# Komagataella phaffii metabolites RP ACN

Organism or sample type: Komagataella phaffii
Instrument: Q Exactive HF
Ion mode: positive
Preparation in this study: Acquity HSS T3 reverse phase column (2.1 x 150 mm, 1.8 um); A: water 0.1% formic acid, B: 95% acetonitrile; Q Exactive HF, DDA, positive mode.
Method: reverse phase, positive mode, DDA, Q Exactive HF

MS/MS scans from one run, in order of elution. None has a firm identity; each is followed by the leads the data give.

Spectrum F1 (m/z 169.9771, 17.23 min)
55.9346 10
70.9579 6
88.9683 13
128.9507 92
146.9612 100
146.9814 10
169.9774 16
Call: Reads as inorganic or metal-containing ion.

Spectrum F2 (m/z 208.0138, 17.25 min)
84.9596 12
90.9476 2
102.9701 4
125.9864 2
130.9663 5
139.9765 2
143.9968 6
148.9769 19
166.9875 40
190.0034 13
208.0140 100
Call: Reads as inorganic or metal-containing ion. This scan alone may not settle the call.

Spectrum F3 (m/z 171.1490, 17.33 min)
55.0544 5 C4H7+
57.0700 4 C4H9+
72.0444 50 C3H6NO+
72.9370 5
83.0855 14 C6H11+
88.9524 7
89.0709 61 C3H9N2O+
90.9477 3
97.0075 3
128.9507 3
129.9587 3
129.9789 4
146.9610 3
147.9628 3
147.9692 7
148.0183 3
171.1491 100 C9H19N2O+ (precursor)
Call: [M+H]+ of C9H18N2O; best candidate, uncertain: 3-Cyclohexyl-1,1-dimethylurea, CN(C)C(=O)NC1CCCCC1.
Ranked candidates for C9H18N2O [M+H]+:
- 3-Cyclohexyl-1,1-dimethylurea, CN(C)C(=O)NC1CCCCC1: 0.54
- none of these: 0.46

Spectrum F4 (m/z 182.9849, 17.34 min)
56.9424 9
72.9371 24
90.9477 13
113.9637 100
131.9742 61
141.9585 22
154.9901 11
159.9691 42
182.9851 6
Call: Reads as inorganic or metal-containing ion.

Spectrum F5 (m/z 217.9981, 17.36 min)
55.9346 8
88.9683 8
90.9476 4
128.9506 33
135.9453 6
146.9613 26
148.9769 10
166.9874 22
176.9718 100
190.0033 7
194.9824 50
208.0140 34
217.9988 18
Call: Reads as inorganic or metal-containing ion.

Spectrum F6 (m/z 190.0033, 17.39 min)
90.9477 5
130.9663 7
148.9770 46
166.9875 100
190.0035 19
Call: Reads as inorganic or metal-containing ion.

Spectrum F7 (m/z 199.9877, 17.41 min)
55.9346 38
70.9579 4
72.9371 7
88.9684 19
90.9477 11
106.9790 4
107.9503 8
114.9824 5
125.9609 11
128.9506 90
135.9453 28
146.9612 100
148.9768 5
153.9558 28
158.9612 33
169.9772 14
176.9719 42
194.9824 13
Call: Reads as inorganic or metal-containing ion.

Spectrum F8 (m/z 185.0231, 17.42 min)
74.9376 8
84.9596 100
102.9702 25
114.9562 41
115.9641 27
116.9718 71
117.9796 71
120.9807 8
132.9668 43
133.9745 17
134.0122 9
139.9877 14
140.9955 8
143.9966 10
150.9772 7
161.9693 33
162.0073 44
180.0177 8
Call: Reads as inorganic or metal-containing ion.

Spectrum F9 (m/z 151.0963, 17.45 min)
89.0596 100 C4H9O2+
96.0594 4
100.0241 13
102.0996 4
105.0031 5
107.0701 9 C4H11O3+
128.0189 16
146.0296 7
149.1366 4
151.0958 8 C6H15O4+ (precursor)
Call: Tentatively Triethylene glycol, OCCOCCOCCO or a related isomer (C6H14O4, [M+H]+).
Ranked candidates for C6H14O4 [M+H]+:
- Triethylene glycol, OCCOCCOCCO: 0.46
- none of these: 0.54

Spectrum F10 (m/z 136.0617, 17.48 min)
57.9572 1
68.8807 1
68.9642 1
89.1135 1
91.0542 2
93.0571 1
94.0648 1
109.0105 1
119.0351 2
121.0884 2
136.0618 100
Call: Best ion formula, uncertain: C5H6N5+.

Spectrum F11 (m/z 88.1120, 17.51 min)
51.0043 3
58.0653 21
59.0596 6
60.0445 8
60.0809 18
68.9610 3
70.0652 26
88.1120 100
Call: Likely formula C5H13N ([M+H]+, ion C5H14N+).

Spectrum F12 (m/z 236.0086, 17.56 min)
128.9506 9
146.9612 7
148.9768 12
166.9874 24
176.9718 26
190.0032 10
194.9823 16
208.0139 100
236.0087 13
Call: Reads as inorganic or metal-containing ion.

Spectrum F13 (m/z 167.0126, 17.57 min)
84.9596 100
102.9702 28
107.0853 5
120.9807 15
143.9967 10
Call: Reads as inorganic or metal-containing ion.

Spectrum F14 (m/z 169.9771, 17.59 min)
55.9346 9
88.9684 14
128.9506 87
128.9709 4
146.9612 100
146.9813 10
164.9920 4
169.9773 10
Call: Reads as inorganic or metal-containing ion.

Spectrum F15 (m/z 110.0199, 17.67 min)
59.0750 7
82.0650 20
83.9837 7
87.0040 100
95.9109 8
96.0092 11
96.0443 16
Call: No confident formula. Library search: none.

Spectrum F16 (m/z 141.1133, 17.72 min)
71.0603 13 C3H7N2+
72.9369 8
85.0760 55 C4H9N2+
95.0854 15
98.0711 20 C4H8N3+
112.0868 82 C5H10N3+
116.9717 21
124.0518 6
141.1135 100 C6H13N4+ (precursor)
Call: [M+H]+ of C6H12N4; probably Methenamine, C1N2CN3CN1CN(C2)C3 or a near isomer. Class: Diazinanes.
Ranked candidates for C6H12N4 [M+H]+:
- Methenamine, C1N2CN3CN1CN(C2)C3: 0.49
- none of these: 0.51

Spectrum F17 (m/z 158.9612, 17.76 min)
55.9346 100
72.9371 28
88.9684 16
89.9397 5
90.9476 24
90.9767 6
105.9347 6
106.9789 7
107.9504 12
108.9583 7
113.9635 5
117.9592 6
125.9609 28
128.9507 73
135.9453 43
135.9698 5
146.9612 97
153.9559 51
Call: Reads as inorganic or metal-containing ion.

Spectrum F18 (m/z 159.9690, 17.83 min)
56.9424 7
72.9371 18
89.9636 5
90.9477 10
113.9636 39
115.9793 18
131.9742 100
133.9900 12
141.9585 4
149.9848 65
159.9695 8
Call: Reads as inorganic or metal-containing ion.

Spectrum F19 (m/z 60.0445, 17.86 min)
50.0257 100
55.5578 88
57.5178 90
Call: Composition C2H6NO+; not identified further. Possibly formed in the source. Much of the strong signal is not assigned to this ion.

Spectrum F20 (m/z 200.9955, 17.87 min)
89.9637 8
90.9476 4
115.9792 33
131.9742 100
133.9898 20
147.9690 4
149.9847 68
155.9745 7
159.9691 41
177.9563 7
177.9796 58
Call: Reads as inorganic or metal-containing ion.

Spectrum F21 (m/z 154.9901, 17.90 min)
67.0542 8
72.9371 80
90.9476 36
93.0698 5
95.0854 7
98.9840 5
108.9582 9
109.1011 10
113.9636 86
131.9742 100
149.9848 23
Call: Reads as inorganic or metal-containing ion.

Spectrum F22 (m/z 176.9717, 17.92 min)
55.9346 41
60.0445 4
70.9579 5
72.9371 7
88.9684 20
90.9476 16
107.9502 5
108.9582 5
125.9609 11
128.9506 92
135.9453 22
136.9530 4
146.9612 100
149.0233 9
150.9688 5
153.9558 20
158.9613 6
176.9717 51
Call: Reads as inorganic or metal-containing ion.

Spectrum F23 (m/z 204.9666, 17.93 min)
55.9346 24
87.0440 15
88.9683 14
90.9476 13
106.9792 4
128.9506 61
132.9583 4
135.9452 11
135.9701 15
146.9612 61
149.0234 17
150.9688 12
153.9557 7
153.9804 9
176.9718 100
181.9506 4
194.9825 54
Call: Reads as inorganic or metal-containing ion.

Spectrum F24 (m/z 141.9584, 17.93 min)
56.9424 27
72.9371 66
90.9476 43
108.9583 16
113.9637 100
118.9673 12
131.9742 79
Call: Reads as inorganic or metal-containing ion.

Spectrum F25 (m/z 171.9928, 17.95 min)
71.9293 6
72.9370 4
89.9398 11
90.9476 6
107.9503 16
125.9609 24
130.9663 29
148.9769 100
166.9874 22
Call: Reads as inorganic or metal-containing ion.
